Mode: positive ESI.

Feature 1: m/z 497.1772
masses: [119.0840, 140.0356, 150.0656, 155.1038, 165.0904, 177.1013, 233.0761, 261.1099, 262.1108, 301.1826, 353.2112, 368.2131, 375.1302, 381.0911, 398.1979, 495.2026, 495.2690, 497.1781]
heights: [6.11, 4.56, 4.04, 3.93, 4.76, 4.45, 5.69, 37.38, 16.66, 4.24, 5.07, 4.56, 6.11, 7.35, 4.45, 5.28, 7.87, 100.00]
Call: Tentative composition C25H30NaO9+. A better scan would help confirm this. Retention 4.8 min.

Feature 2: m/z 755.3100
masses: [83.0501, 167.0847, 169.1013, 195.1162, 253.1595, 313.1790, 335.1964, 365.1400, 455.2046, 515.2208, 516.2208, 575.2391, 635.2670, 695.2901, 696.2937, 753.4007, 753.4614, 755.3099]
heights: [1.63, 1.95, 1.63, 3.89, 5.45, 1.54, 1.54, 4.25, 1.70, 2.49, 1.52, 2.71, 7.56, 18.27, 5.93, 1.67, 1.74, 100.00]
label: [null, "C13H11+", "C13H13+", "C15H15+", null, "C20H25O3+", "C21H28NaO2+", "C13H26NaO10+", "C24H32NaO7+", null, null, null, null, null, null, null, null, "C34H52NaO17+ precursor"]
Call: Tentative composition C34H52NaO17+. Retention 4.8 min.

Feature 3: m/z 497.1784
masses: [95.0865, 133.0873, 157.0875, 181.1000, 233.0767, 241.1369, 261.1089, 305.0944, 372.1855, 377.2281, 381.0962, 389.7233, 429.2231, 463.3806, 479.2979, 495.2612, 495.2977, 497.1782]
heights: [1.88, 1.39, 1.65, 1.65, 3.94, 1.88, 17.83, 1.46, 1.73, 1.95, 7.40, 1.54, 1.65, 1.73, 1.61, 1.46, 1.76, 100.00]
label: [null, null, null, "C14H13+", null, null, "C13H18NaO4+", null, null, null, null, null, null, null, null, null, null, "C25H30NaO9+ precursor"]
Call: Tentative composition C25H30NaO9+. A better scan would help confirm this. Retention 4.9 min.

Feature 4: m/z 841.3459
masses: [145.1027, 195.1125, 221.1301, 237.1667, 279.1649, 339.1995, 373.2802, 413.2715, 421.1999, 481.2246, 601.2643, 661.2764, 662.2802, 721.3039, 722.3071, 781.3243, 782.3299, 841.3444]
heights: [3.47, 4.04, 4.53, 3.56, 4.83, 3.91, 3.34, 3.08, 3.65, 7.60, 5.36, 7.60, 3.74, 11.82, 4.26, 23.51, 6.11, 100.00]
label: [null, null, null, null, null, "C15H31O8+", null, null, "C26H29O5+", "C19H38NaO12+", null, null, null, null, null, "C36H54NaO17+ loss of C2H4O2", null, "C38H58NaO19+ precursor"]
Call: Tentative composition C38H58NaO19+. A better scan would help confirm this. Retention 5.0 min.

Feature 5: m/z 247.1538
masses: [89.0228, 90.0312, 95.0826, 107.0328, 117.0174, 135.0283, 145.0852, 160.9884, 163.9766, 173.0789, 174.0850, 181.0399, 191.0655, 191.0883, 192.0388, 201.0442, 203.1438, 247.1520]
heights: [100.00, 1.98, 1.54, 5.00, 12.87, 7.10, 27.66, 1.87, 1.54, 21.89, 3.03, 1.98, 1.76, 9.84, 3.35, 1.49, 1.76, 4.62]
label: ["C3H5O3+ loss of C9H18O2", null, null, "C3H7O4+ loss of C9H16O", "C4H5O4+ loss of C8H18O", "C4H7O5+ loss of C8H16", "C7H13O3+ loss of C5H10O2", null, null, null, null, null, null, null, null, null, null, "C12H23O5+ precursor"]
Call: Tentative composition C12H23O5+. A better scan would help confirm this. Retention 4.7 min.
Ranked candidates for C12H22O5 [M+H]+: 0.21 butyl 2-(2-butoxy-2-oxoethoxy)acetate, CCCCOC(=O)COCC(=O)OCCCC; 0.06 dibutyl (s)-malate, CCCCOC(=O)CC(O)C(=O)OCCCC; 0.73 none of these

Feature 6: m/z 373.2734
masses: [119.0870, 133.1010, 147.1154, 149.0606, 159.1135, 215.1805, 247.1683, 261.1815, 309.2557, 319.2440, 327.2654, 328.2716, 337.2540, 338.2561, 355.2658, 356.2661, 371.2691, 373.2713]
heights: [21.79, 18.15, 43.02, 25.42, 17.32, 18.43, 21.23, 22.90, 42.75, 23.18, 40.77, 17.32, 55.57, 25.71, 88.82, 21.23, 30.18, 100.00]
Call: The ion is C24H37O3+. Retention 4.8 min.

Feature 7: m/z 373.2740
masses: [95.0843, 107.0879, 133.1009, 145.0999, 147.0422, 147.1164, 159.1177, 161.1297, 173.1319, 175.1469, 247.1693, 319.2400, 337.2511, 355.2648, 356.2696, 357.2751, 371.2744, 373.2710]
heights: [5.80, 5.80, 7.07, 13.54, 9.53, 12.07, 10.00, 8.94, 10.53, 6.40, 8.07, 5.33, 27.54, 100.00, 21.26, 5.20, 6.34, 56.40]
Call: The ion is C24H37O3+. May be an in-source fragment. Retention 4.9 min.

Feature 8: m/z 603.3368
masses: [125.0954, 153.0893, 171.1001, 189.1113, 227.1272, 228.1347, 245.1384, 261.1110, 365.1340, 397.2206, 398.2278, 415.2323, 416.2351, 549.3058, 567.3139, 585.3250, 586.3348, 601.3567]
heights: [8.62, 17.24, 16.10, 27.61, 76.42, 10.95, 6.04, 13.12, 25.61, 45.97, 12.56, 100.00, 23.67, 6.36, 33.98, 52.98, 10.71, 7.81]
label: ["C8H13O+", null, null, "C9H17O4+", "C12H19O4+", null, "C12H21O5+", "C15H17O4+", null, "C21H33O7+", "C21H34O7+•", "C21H35O8+ loss of C9H16O4", null, "C30H45O9+ loss of 3 H2O", "C30H47O10+ loss of 2 H2O", "C30H49O11+ loss of H2O", "C30H50O11+•", null]
Call: Tentative composition C30H51O12+. Retention 5.1 min.

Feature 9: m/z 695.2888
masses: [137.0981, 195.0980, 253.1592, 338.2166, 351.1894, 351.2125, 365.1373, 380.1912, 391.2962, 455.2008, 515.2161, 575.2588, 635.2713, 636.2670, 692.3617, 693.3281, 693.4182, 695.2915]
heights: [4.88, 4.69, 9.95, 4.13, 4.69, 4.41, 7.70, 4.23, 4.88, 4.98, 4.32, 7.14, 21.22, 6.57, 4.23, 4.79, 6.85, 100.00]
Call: The ion is C32H48NaO15+. A better scan would help confirm this. Retention 4.8 min.

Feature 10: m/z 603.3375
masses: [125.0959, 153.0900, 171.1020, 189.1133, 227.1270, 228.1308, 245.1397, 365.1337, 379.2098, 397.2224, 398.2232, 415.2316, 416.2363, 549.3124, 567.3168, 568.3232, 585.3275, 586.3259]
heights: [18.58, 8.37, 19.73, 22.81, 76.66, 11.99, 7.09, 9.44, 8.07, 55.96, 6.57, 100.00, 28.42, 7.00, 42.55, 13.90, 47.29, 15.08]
label: ["C8H13O+", "C9H13O2+", "C9H15O3+", null, "C12H19O4+", null, null, null, "C21H31O6+", "C21H33O7+", null, "C21H35O8+ loss of C9H16O4", null, null, "C30H47O10+ loss of 2 H2O", "C30H48O10+•", "C30H49O11+ loss of H2O", null]
Call: Tentative composition C30H51O12+. Retention 5.1 min.

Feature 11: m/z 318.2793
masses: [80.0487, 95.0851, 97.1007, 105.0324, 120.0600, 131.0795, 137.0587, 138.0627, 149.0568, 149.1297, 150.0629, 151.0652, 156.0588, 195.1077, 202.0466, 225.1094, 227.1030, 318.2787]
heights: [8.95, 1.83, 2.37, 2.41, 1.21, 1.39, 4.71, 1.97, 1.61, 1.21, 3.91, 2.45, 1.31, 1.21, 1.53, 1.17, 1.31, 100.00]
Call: Tentative composition C21H36NO+. Retention 4.7 min.

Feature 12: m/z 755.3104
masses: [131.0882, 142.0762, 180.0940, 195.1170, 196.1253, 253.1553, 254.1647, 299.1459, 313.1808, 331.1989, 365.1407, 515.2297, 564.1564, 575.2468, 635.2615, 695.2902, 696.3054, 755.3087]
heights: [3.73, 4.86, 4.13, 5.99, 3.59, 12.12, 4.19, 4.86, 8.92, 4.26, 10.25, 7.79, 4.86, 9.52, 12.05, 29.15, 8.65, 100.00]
label: [null, null, "C14H12+•", "C15H15+", "C15H16+•", "C16H22NaO+", "C16H23NaO+•", "C13H24NaO6+", null, null, "C13H26NaO10+", "C19H40NaO14+", null, "C28H40NaO11+ loss of C6H12O6", null, null, null, "C34H52NaO17+ precursor"]
Call: Tentative composition C34H52NaO17+. A better scan would help confirm this. Retention 4.8 min.

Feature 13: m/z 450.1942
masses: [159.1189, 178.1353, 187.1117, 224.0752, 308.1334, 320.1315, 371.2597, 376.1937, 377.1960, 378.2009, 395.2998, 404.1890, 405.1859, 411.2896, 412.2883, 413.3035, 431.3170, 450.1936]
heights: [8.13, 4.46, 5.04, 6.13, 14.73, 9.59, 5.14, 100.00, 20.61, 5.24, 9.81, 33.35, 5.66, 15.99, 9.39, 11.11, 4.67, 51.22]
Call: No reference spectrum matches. No formula scored well. Mass differences fit CH2O2 to 404.1890, C2H2O3 to 376.1937. Retention 5.1 min.

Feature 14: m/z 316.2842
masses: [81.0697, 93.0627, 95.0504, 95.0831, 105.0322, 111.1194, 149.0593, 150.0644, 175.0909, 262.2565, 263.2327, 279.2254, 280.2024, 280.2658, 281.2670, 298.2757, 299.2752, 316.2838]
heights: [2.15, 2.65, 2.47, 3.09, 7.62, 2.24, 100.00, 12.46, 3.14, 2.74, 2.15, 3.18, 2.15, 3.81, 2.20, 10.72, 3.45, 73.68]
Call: Tentative composition C18H38NO3+. A better scan would help confirm this. Retention 4.9 min.

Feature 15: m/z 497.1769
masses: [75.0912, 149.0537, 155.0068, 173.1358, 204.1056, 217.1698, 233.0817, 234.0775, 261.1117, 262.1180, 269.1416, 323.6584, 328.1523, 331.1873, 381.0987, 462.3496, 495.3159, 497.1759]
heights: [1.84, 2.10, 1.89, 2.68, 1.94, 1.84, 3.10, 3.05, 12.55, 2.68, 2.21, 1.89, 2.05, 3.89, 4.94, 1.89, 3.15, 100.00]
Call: Tentative composition C25H30NaO9+. A better scan would help confirm this. Retention 4.9 min.

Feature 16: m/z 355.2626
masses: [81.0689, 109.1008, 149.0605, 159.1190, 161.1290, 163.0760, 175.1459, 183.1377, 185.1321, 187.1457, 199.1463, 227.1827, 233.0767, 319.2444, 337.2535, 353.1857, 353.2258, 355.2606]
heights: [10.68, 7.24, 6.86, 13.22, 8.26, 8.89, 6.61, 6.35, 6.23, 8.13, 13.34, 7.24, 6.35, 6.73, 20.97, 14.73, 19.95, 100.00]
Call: The ion is C24H35O2+. May be an in-source fragment. Retention 4.9 min.

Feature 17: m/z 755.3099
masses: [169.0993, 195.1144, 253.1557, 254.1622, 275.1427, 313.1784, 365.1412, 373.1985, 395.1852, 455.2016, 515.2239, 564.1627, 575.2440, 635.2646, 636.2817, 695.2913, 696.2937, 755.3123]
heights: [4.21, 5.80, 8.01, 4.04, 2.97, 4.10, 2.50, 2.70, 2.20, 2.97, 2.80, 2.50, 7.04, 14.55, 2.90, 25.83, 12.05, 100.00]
label: [null, null, "C16H22NaO+", null, "C20H19O+", "C20H25O3+", "C13H26NaO10+", "C20H30NaO5+", "C24H27O5+", "C24H32NaO7+", "C26H36NaO9+", null, "C28H40NaO11+ loss of C6H12O6", "C30H44NaO13+ loss of C4H8O4", null, "C34H47O15+ loss of H5NaO2", null, "C34H52NaO17+ precursor"]
Call: Tentative composition C34H52NaO17+. Retention 4.8 min.

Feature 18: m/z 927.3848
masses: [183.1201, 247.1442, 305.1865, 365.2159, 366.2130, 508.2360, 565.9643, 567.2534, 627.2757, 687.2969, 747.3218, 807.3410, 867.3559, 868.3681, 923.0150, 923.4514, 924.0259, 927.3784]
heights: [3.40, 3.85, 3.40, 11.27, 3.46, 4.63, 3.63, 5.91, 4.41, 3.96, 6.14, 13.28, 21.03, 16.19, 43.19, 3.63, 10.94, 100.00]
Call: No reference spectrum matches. No formula scored well. Mass differences fit C6H12O6 to 747.3218. Retention 5.1 min.

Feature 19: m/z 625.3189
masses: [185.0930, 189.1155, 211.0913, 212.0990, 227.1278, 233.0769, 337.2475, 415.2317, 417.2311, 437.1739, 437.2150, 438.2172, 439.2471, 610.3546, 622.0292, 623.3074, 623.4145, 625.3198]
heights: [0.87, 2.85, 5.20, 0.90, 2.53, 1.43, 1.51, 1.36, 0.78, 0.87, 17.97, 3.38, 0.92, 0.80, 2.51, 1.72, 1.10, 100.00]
label: ["C11H14NaO+", null, null, null, "C12H19O4+", null, null, "C21H35O8+", "C17H37O11+", null, null, null, "C27H35O5+ loss of C3H15NaO7", null, null, null, null, "C30H50NaO12+ precursor"]
Call: Tentative composition C30H50NaO12+. A better scan would help confirm this. Retention 5.1 min.

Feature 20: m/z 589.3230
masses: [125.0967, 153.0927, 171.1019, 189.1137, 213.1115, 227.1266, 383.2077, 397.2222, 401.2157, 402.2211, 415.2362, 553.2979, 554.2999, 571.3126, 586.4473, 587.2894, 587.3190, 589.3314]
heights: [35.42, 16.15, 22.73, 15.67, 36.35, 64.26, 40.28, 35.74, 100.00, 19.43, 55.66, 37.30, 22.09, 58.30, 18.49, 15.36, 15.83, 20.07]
label: ["C8H13O+", null, "C9H15O3+", null, "C11H17O4+", "C12H19O4+", null, "C21H33O7+ loss of C8H16O5", "C20H33O8+ loss of C9H16O4", null, null, "C29H45O10+ loss of 2 H2O", null, "C29H47O11+ loss of H2O", null, null, null, null]
Call: Tentative composition C29H49O12+. Retention 4.9 min.

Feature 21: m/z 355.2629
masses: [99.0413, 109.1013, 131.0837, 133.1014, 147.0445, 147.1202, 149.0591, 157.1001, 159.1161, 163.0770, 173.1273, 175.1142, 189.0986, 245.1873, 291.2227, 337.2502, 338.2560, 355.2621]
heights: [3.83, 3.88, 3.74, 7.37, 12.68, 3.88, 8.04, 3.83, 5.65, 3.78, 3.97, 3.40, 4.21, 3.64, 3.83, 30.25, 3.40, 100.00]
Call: The ion is C24H35O2+. May be an in-source fragment. Retention 4.9 min.

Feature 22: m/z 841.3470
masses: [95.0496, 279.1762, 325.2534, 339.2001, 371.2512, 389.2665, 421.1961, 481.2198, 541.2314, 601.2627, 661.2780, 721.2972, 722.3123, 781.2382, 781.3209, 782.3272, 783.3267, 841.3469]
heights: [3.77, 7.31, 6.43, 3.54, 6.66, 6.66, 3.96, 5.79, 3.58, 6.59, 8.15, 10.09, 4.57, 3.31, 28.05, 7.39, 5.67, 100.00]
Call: Tentative composition C38H58NaO19+. A better scan would help confirm this. Retention 5.0 min.

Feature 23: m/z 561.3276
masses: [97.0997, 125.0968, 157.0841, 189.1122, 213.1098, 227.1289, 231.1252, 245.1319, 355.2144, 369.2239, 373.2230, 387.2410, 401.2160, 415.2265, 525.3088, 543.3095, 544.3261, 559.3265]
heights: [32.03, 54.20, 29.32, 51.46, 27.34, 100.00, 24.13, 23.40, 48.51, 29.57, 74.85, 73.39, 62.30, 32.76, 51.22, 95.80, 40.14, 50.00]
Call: The ion is C28H49O11+. A better scan would help confirm this. Retention 4.8 min.

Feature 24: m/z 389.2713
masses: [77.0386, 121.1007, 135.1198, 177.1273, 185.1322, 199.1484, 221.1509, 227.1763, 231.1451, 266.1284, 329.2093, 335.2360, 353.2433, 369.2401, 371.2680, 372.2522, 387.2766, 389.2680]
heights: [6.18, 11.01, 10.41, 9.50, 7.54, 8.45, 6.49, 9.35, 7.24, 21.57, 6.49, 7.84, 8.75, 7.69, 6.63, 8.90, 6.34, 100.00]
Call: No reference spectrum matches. No formula scored well. Fragments with one fitting formula: 121.1007 C9H13+, 77.0386 C6H5+. Retention 4.7 min.

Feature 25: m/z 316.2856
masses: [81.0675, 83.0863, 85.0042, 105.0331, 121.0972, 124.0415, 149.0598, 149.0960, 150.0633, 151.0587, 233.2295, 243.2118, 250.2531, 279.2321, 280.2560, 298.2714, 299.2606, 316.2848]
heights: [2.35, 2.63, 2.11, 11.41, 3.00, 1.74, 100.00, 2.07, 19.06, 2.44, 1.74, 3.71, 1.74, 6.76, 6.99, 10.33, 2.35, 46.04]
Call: Tentative composition C18H38NO3+. A better scan would help confirm this. Retention 5.0 min.

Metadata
Sample origin: Homo sapiens
MS platform: maXis
Material: feces
Project: Danone fermentation study
Keywords: fecal, fermentation, fermented foods
